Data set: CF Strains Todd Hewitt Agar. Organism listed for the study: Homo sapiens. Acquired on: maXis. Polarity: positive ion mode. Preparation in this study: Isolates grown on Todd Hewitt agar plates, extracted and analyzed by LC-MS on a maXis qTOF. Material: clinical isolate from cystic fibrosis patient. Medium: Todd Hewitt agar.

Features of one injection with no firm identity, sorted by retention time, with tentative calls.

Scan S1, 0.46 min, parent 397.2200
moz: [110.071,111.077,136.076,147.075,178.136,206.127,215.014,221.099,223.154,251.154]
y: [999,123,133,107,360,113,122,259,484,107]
assignment: ["C5H8N3+",null,"C8H10NO+","C5H11N2O3+",null,"C11H16N3O+",null,null,null,null]
Result: Tentatively CC(C)CC(NC(=O)C(N)Cc1cnc[nH]1)C(=O)NC(CCC(N)=O)C(=O)O or a related isomer (C17H28N6O5, [M+H]+). Class: Polypeptides. This scan alone may not settle the call.
Chance of each structure for C17H28N6O5 [M+H]+: CC(C)CC(NC(=O)C(N)Cc1cnc[nH]1)C(=O)NC(CCC(N)=O)C(=O)O: 9%; CCC(C)C(NC(=O)C(N)Cc1cnc[nH]1)C(=O)NC(CCC(N)=O)C(=O)O: 3%; none of these: 88%

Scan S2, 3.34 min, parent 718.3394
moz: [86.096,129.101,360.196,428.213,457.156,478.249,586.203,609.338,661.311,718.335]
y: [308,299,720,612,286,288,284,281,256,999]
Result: Fragments with one fitting formula: 86.096 C5H12N+. Commonly read as 86.096 (leucine or isoleucine immonium), though other structures fit.

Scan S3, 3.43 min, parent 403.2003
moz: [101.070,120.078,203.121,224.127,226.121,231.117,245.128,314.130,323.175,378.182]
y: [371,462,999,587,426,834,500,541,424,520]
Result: Fragments with one fitting formula: 101.070 C4H9N2O+.

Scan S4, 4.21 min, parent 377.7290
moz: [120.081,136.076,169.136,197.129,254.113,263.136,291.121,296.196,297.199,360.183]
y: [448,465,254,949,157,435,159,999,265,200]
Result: Fragments with one fitting formula: 120.081 C8H10N+. Commonly read as 120.081 (phenylalanine immonium), though other structures fit.

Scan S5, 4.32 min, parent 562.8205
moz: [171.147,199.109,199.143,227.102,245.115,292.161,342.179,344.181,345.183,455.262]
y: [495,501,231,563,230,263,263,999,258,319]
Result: Not annotated.

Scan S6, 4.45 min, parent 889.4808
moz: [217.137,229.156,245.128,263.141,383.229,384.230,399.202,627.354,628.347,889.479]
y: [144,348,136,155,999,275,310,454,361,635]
assignment: [null,null,"C14H17N2O2+","C19H19O+",null,null,null,null,null,"C46H65N8O10+ precursor"]
Result: Tentatively CCC(C)C(NC(=O)C1CCCN1C(=O)CNC(=O)C1CCCN1C(=O)C(Cc1ccccc1)NC(=O)C1CCCN1C(=O)C(Cc1ccc(O)cc1)NC(=O)C(N)C(C)C)C(=O)O or a related isomer (C46H64N8O10, [M+H]+).
Chance of each structure for C46H64N8O10 [M+H]+: CCC(C)C(NC(=O)C1CCCN1C(=O)CNC(=O)C1CCCN1C(=O)C(Cc1ccccc1)NC(=O)C1CCCN1C(=O)C(Cc1ccc(O)cc1)NC(=O)C(N)C(C)C)C(=O)O: 38%; none of these: 62%

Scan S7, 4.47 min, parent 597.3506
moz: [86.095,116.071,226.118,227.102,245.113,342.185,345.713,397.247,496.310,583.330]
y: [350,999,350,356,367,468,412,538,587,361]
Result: Fragments with one fitting formula: 116.071 C5H10NO2+, 86.095 C5H12N+. Commonly read as 86.095 (leucine or isoleucine immonium), though other structures fit.

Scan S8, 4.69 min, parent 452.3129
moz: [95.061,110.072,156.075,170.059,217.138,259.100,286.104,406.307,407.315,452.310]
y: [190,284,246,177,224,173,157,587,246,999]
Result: Precursor loses CH2O2 to 406.307. Fragments with one fitting formula: 95.061 C5H7N2+.
